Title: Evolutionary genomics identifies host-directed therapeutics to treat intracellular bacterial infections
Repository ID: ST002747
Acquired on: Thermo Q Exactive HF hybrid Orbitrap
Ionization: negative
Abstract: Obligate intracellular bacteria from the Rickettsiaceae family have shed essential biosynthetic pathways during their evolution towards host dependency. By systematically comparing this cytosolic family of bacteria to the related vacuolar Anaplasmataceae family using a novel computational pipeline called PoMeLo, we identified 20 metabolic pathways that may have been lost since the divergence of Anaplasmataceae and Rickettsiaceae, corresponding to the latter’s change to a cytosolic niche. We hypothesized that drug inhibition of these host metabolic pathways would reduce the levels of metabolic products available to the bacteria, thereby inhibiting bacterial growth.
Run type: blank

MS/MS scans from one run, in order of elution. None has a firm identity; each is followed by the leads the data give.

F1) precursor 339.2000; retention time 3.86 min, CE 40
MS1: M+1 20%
[142.018(0.086), 183.011(0.501) "C8H7O3S-", 301.797(0.117), 339.200(1.000) "C19H31O3S- (precursor)"]
Annotation: Ion formula probably C19H31O3S-. Confidence 0.62.
Candidates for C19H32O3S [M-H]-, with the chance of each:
  0.09 4-tridecan-3-ylbenzenesulfonic acid, CCCCCCCCCCC(CC)c1ccc(S(=O)(=O)O)cc1
  0.04 4-(5-methyldodecan-3-yl)benzenesulfonic acid, CCCCCCCC(C)CC(CC)c1ccc(S(=O)(=O)O)cc1
  0.87 something else

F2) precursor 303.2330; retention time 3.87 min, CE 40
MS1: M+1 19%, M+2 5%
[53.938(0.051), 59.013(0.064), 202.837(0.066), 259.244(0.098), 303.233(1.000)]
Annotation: Ion formula C20H31O2-; adduct and structure open. This scan alone may not settle the call.

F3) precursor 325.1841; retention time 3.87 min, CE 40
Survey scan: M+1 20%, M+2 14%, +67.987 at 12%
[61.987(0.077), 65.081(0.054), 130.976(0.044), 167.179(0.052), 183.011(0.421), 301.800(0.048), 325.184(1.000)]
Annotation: Ion formula probably C18H29O3S-. This scan alone may not settle the call.

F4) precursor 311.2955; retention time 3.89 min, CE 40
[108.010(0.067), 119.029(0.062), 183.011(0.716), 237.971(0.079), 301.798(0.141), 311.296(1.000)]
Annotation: Ion formula probably C20H39O2-. The spectrum may be mixed.

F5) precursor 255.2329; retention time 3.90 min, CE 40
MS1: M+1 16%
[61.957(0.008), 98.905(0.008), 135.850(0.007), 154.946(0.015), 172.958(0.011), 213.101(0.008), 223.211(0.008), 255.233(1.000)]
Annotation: Ion formula probably C16H31O2-.

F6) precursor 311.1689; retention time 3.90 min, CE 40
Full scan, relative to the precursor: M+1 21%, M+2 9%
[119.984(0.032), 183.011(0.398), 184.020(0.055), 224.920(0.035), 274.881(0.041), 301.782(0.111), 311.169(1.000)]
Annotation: Ion formula C17H27O3S-; adduct and structure open. This scan alone may not settle the call.

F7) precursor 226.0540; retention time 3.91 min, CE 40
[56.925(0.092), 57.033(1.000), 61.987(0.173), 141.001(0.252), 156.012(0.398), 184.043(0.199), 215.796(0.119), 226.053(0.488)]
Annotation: Ion formula C10H12NO3S-; adduct and structure open. This scan alone may not settle the call.

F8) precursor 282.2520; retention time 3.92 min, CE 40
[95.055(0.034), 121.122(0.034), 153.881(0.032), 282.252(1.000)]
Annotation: Ion formula probably C18H33O2-. What was isolated is the M+1 isotope of that ion.

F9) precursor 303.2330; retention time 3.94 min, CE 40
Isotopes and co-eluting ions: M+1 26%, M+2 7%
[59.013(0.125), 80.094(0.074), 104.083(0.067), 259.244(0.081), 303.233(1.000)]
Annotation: C20H31O2-; most likely C20H32O2 as [M-H]-. No structure assigned.

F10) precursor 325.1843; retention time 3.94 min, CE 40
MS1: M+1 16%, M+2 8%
[61.987(0.053), 136.819(0.039), 154.110(0.038), 183.012(0.369) "C8H7O3S-", 261.135(0.046), 301.778(0.045), 325.185(1.000) "C18H29O3S- (precursor)"]
Annotation: Ion formula probably C18H29O3S-. Likely class: Benzene and substituted derivatives. Confidence 0.78.

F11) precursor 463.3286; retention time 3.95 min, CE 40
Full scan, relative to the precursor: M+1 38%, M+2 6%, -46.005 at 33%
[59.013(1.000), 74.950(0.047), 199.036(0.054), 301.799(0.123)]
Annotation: Ion formula probably C24H47O8-. This scan alone may not settle the call.

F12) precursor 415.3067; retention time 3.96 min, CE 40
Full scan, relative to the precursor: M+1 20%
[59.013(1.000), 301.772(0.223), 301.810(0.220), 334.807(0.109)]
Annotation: Ion formula probably C23H43O6-. This scan alone may not settle the call.

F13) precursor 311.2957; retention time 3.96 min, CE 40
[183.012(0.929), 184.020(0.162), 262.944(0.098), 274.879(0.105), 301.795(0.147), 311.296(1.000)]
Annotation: Ion formula C20H39O2-; adduct and structure open. The spectrum may be mixed.

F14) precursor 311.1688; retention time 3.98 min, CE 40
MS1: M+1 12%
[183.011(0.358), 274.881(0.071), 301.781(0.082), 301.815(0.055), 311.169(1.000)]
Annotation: Ion formula C17H27O3S-; adduct and structure open. This scan alone may not settle the call.

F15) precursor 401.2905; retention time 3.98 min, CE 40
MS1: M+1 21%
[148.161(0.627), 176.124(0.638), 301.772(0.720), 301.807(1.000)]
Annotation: Ion formula probably C22H41O6-. Much of the strong signal is not assigned to this ion.

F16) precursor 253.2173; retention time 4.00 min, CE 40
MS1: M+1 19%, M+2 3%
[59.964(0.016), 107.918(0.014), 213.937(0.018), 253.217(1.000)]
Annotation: Ion formula probably C16H29O2-.

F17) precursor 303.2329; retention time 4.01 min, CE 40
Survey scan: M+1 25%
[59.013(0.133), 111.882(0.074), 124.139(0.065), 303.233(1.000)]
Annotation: Ion formula probably C20H31O2-.

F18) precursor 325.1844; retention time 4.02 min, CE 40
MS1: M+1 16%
[61.987(0.050), 96.886(0.042), 181.880(0.051), 183.011(0.472) "C8H7O3S-", 224.133(0.046), 265.182(0.057) "C16H25O3-", 325.185(1.000) "C18H29O3S- (precursor)"]
Annotation: Ion formula C18H29O3S-; adduct and structure open. Likely class: Benzene and substituted derivatives. This scan alone may not settle the call. Confidence 0.92.

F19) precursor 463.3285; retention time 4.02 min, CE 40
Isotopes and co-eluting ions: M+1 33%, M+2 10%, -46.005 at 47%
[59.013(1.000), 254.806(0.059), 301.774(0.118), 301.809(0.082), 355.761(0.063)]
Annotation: Ion formula probably C24H47O8-. This scan alone may not settle the call.
